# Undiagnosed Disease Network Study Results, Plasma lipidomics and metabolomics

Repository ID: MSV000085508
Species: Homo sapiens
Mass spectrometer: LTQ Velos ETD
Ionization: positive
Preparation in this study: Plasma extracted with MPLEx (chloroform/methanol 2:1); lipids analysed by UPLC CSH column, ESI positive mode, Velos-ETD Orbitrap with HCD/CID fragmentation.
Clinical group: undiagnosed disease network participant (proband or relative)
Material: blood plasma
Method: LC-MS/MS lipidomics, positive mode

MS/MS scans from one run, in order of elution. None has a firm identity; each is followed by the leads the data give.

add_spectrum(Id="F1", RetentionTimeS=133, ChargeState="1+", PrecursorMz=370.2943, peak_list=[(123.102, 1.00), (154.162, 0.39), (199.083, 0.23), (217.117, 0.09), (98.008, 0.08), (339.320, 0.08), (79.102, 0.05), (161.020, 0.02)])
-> Ion formula probably C21H40NO4+. A better scan would help confirm this. Some main peaks are unassigned, so the spectrum may be mixed.

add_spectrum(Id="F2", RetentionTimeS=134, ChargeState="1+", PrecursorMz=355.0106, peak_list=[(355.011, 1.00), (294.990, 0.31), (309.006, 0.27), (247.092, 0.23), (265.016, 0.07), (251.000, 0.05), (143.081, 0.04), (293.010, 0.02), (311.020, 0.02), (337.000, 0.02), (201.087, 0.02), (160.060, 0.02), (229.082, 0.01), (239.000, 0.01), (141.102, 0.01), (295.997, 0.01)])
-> Neutral losses: CH2O2 to 309.006, C2H4O2 to 294.990. Fragments with one fitting formula: 143.081 C6H11N2O2+.

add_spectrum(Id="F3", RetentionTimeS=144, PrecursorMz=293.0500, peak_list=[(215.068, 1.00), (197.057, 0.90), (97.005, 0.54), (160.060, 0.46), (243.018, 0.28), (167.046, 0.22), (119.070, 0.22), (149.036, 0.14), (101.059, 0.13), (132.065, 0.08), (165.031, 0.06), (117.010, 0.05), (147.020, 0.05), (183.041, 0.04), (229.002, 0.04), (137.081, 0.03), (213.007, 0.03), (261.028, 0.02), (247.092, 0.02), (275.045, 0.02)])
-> Fragments with one fitting formula: 119.070 C5H11O3+, 101.059 C5H9O2+.

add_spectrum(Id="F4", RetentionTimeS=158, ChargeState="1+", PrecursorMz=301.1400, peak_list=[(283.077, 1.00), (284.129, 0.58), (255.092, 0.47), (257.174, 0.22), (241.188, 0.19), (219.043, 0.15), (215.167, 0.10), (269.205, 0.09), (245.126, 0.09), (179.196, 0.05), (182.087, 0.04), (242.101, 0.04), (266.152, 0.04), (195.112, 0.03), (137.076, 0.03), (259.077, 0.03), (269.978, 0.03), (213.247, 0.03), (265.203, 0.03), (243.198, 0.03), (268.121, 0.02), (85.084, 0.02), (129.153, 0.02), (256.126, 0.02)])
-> The ion is C16H22NaO4+. Another ion of the same compound would help confirm this. Some main peaks are unassigned, so the spectrum may be mixed.

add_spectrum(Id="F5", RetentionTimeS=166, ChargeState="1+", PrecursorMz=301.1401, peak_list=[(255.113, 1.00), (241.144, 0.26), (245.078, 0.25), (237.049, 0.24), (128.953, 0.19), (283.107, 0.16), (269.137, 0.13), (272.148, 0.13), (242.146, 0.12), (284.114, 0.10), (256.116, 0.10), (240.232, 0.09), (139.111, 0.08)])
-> Neutral losses: NH3 to 284.114, C4H8 to 245.078.

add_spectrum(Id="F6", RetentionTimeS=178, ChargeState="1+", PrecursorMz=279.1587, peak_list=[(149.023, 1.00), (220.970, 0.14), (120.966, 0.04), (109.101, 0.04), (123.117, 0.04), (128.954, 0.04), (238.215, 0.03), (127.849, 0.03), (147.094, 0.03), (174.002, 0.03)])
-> Likely formula C16H22O4 ([M+H]+, ion C16H23O4+). Class: Benzene and substituted derivatives. Confidence 0.88.
Ranked candidates for C16H22O4 [M+H]+: Dibutyl phthalate, CCCCOC(=O)c1ccccc1C(=O)OCCCC: 30% | Diisobutyl phthalate, CC(C)COC(=O)c1ccccc1C(=O)OCC(C)C: 8% | MEHP, CCCCC(CC)COC(=O)c1ccccc1C(=O)O: 5% | Octyl hydrogen phthalate, CCCCCCCCOC(=O)c1ccccc1C(=O)O: 5% | other: 52%

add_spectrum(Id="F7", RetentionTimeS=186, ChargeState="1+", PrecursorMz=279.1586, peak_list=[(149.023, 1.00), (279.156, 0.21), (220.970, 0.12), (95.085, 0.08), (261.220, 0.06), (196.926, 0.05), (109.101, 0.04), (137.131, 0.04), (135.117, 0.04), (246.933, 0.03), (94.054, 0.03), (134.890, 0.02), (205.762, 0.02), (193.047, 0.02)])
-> Fragments: 149.023 C8H5O3+, 109.101 C8H13+, 95.085 C7H11+. Likely formula C16H22O4 ([M+H]+, ion C16H23O4+). Class: Benzene and substituted derivatives. Confidence 0.93.
Ranked candidates for C16H22O4 [M+H]+: Dibutyl phthalate, CCCCOC(=O)c1ccccc1C(=O)OCCCC: 30% | Diisobutyl phthalate, CC(C)COC(=O)c1ccccc1C(=O)OCC(C)C: 11% | MEHP, CCCCC(CC)COC(=O)c1ccccc1C(=O)O: 8% | Octyl hydrogen phthalate, CCCCCCCCOC(=O)c1ccccc1C(=O)O: 5% | other: 46%

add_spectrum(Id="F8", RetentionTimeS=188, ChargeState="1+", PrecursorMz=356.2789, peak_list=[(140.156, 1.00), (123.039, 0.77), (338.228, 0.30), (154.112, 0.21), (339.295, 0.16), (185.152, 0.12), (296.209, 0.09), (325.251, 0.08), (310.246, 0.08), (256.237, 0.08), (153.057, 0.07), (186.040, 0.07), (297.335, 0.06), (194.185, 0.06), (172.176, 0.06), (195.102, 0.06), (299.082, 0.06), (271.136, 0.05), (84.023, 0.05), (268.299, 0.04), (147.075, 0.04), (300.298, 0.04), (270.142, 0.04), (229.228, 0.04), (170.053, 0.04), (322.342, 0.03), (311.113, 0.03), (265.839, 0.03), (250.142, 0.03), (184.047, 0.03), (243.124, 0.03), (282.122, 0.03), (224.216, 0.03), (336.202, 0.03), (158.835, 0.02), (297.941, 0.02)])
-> Main product ions: 268.299 C18H38N+, 185.152 C11H21O2+. Ion formula probably C20H38NO4+.

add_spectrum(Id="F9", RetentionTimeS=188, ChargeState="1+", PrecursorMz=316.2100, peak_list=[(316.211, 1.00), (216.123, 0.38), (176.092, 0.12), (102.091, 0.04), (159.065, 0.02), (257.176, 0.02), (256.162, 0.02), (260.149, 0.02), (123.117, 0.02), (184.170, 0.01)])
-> Likely formula C16H29NO5 ([M+H]+, ion C16H30NO5+). Confidence 0.77.
Ranked candidates for C16H29NO5 [M+H]+: COC(=O)CCC(=O)OCCN1C(C)(C)CC(O)CC1(C)C: 37% | C=C(CC(=O)OC)OOCCN1C(C)(C)CC(O)CC1(C)C: 17% | other: 46%

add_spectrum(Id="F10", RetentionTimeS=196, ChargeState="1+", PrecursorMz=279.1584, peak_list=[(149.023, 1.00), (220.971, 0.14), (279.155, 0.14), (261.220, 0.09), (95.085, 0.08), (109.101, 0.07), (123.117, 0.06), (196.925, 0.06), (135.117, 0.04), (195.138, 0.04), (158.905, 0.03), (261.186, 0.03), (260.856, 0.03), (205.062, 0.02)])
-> Assigned ions: 195.138 C12H19O2+, 149.023 C8H5O3+, 135.117 C10H15+, 123.117 C9H15+, 109.101 C8H13+, 95.085 C7H11+. Likely formula C16H22O4 ([M+H]+, ion C16H23O4+). Confidence 0.93.
Ranked candidates for C16H22O4 [M+H]+: Dibutyl phthalate, CCCCOC(=O)c1ccccc1C(=O)OCCCC: 30% | Diisobutyl phthalate, CC(C)COC(=O)c1ccccc1C(=O)OCC(C)C: 11% | MEHP, CCCCC(CC)COC(=O)c1ccccc1C(=O)O: 8% | Octyl hydrogen phthalate, CCCCCCCCOC(=O)c1ccccc1C(=O)O: 5% | other: 46%

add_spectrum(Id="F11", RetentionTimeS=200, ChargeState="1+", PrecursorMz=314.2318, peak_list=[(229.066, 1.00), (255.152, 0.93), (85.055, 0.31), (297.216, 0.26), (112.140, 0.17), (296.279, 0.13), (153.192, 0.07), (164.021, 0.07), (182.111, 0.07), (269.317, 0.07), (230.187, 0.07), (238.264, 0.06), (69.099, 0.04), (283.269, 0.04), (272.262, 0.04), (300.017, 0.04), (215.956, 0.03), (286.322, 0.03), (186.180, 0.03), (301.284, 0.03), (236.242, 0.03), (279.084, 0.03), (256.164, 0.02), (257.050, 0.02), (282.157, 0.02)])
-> The ion is C17H32NO4+. A better scan would help confirm this. Some main peaks are unassigned, so the spectrum may be mixed.

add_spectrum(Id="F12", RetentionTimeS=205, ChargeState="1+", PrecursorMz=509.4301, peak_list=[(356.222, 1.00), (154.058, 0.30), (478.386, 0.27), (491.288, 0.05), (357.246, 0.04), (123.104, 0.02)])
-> Ion formula probably C30H57N2O4+. A better scan would help confirm this.

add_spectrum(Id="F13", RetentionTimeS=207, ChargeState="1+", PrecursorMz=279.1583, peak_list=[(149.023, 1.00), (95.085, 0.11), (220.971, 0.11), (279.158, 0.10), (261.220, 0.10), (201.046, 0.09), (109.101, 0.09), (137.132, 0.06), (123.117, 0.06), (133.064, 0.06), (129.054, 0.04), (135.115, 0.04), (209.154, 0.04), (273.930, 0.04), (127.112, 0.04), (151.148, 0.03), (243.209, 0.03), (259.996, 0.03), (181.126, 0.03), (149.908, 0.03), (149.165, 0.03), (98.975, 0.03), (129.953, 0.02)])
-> Likely formula C16H22O4 ([M+H]+, ion C16H23O4+). Class: Benzene and substituted derivatives. Confidence 0.87.
Ranked candidates for C16H22O4 [M+H]+: Dibutyl phthalate, CCCCOC(=O)c1ccccc1C(=O)OCCCC: 9% | Octyl hydrogen phthalate, CCCCCCCCOC(=O)c1ccccc1C(=O)O: 3% | other: 88%

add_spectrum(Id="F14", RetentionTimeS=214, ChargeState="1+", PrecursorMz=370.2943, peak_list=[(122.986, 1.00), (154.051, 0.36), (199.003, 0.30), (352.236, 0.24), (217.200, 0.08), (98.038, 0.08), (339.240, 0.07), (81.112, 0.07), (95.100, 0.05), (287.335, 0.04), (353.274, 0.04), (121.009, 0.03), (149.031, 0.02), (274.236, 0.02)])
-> Ion formula probably C21H40NO4+. A better scan would help confirm this.

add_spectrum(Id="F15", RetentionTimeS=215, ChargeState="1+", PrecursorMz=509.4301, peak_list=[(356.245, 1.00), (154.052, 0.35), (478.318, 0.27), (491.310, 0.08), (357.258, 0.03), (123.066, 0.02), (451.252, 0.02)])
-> Ion formula probably C30H57N2O4+. A better scan would help confirm this.
